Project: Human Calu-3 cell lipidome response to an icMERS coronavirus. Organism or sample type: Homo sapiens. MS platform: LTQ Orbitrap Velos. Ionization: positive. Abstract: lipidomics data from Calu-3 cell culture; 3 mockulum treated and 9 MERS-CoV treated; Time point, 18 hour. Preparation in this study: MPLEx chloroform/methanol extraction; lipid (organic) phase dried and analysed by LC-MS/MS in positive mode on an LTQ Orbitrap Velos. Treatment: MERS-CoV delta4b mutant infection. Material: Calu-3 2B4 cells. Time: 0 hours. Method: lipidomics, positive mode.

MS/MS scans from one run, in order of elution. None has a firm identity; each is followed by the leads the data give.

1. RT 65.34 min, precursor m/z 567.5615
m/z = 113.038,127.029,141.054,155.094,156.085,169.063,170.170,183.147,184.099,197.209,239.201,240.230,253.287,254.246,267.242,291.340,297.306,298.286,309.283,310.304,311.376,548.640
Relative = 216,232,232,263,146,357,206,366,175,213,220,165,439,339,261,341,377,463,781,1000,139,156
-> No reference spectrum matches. Formula: undetermined. Fragments with one fitting formula: 113.038 C9H5+.

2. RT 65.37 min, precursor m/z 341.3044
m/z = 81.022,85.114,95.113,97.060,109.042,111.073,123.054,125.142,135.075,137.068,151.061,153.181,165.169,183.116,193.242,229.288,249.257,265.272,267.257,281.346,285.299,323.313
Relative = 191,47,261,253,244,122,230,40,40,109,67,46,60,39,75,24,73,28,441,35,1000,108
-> The ion is C21H41O3+. This scan alone may not settle the call. Much of the strong signal is not assigned to this ion.

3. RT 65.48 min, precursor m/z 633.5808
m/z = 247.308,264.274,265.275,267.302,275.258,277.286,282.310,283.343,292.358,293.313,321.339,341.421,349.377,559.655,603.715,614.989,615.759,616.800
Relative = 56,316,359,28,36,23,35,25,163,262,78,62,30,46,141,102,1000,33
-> Tentative composition C41H77O4+. This scan alone may not settle the call. Much of the strong signal is not assigned to this ion.

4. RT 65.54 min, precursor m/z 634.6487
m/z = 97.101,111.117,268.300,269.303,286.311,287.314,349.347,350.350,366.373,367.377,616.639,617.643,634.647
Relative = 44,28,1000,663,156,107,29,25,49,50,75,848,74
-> Ion C42H84NO2+, likely [M+H]+ of C42H83NO2; structure open.

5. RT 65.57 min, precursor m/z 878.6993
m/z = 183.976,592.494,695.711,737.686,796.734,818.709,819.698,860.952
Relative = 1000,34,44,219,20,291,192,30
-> Tentative composition C52H97NO7P+. This scan alone may not settle the call.
Peaks: m/z 819.698 C51H96O5P+ (loss of CHNO2)

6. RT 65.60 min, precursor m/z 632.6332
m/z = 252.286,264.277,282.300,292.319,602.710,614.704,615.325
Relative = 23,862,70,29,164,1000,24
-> The ion is C42H82NO2+. This scan alone may not settle the call. Much of the strong signal is not assigned to this ion.

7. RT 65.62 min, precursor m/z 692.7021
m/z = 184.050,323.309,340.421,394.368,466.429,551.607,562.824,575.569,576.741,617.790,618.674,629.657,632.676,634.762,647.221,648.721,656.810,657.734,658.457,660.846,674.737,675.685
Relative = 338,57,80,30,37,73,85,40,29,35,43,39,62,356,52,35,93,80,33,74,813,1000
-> Reads as inorganic or metal-containing ion.

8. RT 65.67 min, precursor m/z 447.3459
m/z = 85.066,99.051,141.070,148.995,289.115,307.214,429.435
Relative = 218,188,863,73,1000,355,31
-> Tentative composition C28H47O4+. This scan alone may not settle the call. Much of the strong signal is not assigned to this ion.

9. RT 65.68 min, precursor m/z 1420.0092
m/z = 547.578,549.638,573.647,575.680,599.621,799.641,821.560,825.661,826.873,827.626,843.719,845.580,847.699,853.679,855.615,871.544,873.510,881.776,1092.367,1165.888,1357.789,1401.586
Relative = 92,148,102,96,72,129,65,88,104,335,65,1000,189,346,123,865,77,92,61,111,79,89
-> Tentative composition C77H146NO17P2+. What was isolated is the M+1 isotope of that ion.

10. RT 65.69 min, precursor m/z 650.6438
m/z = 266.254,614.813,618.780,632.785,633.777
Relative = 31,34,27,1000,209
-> Tentative composition C42H84NO3+. This scan alone may not settle the call.

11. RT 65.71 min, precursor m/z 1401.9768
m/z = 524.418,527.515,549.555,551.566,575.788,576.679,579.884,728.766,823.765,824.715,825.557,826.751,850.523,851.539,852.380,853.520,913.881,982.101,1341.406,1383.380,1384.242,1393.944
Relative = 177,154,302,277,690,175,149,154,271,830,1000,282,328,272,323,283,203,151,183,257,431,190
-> Tentative composition C77H143O17P2+. This ion alone may not settle the call. Much of the strong signal is not assigned to this ion.

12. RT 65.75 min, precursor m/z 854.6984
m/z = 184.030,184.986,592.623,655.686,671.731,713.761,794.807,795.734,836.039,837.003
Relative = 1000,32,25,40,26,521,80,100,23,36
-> Tentatively the lipid PC O-42:3 (C50H96NO7P, [M+H]+).

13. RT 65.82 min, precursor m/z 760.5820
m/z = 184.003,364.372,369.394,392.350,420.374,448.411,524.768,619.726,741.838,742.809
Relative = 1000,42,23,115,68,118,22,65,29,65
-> Tentative composition C42H83NO8P+. This scan alone may not settle the call.

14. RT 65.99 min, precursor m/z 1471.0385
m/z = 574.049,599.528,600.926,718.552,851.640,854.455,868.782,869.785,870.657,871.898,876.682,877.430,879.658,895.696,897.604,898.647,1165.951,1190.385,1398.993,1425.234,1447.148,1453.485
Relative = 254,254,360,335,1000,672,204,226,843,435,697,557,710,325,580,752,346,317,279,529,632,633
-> Tentative composition C81H150NO17P2+. This scan alone may not settle the call. Much of the strong signal is not assigned to this ion.

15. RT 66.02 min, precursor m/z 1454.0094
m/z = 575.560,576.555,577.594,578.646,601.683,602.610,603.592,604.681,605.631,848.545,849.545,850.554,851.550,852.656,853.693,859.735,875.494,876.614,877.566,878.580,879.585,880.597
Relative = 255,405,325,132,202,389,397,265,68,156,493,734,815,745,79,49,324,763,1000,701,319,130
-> Tentative composition C81H147O17P2+. This ion alone may not settle the call. Much of the strong signal is not assigned to this ion.

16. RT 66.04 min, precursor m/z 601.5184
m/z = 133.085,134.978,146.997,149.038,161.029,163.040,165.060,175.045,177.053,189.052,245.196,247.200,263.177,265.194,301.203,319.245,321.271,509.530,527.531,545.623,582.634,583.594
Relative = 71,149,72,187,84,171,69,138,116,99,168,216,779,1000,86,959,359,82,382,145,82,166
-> The ion is C39H69O4+. This scan alone may not settle the call.

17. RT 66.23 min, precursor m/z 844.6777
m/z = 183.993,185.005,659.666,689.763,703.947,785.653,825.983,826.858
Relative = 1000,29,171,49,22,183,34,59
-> Tentative composition C48H95NO8P+. This scan alone may not settle the call.
Peaks: m/z 183.993 C7H5O4P+•

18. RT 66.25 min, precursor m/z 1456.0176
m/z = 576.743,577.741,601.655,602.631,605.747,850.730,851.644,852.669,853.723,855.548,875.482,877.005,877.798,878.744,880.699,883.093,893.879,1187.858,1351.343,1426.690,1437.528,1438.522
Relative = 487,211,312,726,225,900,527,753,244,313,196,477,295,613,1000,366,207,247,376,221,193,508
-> Tentative composition C81H149O17P2+. This ion alone may not settle the call. Much of the strong signal is not assigned to this ion.

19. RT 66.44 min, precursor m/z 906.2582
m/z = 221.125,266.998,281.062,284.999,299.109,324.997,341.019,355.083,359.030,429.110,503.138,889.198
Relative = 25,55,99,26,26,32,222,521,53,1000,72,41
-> Reads as siloxane background ion. This scan alone may not settle the call.

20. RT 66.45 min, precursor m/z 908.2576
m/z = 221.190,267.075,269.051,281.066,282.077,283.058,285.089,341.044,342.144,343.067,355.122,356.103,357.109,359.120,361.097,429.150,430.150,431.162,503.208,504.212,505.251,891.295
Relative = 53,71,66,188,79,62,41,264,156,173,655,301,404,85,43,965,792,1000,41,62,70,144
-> Reads as siloxane background ion. This scan alone may not settle the call.

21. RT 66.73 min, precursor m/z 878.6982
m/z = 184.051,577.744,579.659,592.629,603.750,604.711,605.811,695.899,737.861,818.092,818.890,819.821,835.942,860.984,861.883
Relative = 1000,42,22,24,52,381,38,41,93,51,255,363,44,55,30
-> Tentatively the lipid PC 44:3 (C52H98NO8P, [M+H-H2O]+).
Peaks: m/z 184.051 C12H8O2+•

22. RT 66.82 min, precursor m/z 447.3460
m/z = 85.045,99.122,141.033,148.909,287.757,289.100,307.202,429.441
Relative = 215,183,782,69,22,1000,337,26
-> Tentative composition C28H47O4+. This scan alone may not settle the call. Much of the strong signal is not assigned to this ion.
